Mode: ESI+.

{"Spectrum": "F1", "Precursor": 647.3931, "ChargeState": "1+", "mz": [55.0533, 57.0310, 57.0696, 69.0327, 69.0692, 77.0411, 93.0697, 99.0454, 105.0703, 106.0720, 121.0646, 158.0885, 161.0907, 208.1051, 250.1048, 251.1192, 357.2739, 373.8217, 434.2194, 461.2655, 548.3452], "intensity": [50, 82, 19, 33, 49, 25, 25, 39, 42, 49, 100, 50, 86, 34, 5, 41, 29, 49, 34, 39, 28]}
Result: By mass alone: 105.0703 C8H9+, 69.0692 C5H9+, 55.0533 C4H7+. RT = 3.1 min

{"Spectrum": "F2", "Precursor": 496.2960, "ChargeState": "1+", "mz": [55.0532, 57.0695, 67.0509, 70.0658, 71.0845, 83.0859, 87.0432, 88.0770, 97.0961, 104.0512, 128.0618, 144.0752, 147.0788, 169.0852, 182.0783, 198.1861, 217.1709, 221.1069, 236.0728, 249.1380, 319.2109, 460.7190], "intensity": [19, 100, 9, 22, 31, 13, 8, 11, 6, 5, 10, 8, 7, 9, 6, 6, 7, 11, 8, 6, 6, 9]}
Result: Ion formula probably C28H44NNaO3P+. This ion alone may not settle the call. RT = 2.9 min

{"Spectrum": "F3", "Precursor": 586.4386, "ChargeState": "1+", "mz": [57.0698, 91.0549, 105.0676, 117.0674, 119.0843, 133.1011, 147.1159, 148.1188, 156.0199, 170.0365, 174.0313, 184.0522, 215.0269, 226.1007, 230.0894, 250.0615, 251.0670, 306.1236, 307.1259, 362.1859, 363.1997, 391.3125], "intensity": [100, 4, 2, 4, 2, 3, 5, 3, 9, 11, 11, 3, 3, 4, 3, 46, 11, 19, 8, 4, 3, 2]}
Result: Peaks explained: 250.0615 C12H13NO3P+, 174.0313 C6H9NO3P+, 147.1159 C11H15+, 57.0698 C4H9+. Ion formula probably C36H61NO3P+. Class: Benzene and substituted derivatives. RT = 3.5 min

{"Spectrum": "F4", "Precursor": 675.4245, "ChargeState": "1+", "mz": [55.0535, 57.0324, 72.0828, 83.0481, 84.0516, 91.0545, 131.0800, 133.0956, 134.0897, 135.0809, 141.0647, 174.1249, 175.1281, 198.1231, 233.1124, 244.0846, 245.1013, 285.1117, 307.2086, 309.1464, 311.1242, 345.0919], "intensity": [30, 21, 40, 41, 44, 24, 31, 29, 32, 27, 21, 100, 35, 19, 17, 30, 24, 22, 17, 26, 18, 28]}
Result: By mass alone: 133.0956 C5H13N2O2+, 131.0800 C5H11N2O2+, 55.0535 C4H7+. RT = 3.1 min

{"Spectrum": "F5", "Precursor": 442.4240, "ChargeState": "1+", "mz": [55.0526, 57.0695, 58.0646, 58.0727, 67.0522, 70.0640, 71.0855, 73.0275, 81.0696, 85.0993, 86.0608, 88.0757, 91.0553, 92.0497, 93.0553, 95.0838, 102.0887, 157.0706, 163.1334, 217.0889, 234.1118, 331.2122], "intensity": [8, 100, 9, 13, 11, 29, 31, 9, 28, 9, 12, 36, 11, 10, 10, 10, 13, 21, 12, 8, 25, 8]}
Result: Ion formula probably C27H56NO3+. The call may need more than this one scan. RT = 3.3 min

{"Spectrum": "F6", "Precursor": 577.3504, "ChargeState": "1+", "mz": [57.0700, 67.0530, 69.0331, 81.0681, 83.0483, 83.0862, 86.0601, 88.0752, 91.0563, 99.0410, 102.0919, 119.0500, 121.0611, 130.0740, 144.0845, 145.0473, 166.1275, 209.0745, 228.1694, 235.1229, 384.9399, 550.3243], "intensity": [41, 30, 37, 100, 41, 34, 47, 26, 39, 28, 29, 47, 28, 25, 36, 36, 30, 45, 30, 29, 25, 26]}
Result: By mass alone: 86.0601 C4H8NO+, 83.0862 C6H11+, 57.0700 C4H9+. RT = 3.0 min

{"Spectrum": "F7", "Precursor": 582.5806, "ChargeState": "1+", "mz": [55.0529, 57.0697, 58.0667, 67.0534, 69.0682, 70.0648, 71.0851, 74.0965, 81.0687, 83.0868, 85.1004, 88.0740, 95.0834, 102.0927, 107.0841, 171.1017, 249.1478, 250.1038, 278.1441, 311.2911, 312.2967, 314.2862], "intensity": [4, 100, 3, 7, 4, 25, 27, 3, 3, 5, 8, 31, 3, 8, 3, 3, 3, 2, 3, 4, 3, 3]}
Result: Candidate ion formulas, none certain: C37H76NO3+, score 0.77. The first would be C37H75NO3 as [M+H]+. Under C37H76NO3+: fragment formulas: 88.0740 C4H10NO+, 71.0851 C5H11+, 70.0648 C4H8N+, 57.0697 C4H9+. RT = 3.5 min

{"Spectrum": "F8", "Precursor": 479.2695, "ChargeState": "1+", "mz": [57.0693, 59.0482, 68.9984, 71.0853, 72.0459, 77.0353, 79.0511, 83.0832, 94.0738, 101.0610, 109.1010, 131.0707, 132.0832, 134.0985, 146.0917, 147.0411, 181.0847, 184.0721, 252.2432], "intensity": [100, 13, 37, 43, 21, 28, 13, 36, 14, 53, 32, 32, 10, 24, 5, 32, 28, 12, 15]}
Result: Ion formula probably C28H41NaO3P+. This ion alone may not settle the call. RT = 3.0 min

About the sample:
Sample origin: Antarctic bacteria
MS platform: Agilent QTOF
Study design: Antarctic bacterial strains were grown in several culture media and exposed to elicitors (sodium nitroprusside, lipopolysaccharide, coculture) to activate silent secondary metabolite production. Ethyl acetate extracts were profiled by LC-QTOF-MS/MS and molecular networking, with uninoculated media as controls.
Sample: treatment: lipopolysaccharide (LPS); medium: ES
Dataset: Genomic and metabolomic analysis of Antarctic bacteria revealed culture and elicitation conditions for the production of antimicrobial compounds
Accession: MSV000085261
